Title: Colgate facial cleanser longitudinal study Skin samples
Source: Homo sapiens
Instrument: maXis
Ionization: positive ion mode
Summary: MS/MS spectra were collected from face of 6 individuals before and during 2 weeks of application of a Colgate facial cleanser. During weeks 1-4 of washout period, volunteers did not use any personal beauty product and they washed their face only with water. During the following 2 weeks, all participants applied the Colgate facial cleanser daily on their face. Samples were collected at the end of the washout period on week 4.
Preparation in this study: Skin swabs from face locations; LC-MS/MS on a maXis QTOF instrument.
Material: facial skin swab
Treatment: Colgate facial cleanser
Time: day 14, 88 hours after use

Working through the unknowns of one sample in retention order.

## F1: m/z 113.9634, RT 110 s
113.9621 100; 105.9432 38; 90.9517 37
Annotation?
Reads as inorganic or metal-containing ion. Estimated probability 0.80.

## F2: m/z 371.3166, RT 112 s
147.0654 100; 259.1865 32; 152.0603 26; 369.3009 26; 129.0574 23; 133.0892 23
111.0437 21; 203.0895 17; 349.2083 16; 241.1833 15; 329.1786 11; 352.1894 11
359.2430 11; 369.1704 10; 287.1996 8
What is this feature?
Best ion formula, uncertain: C22H43O4+. Some main peaks are unassigned, so the spectrum may be mixed.

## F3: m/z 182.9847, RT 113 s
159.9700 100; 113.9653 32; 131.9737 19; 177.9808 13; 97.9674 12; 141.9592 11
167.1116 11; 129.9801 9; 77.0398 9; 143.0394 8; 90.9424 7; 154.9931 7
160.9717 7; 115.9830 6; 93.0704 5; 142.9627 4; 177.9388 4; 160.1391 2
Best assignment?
Reads as inorganic or metal-containing ion. Estimated probability 0.80.
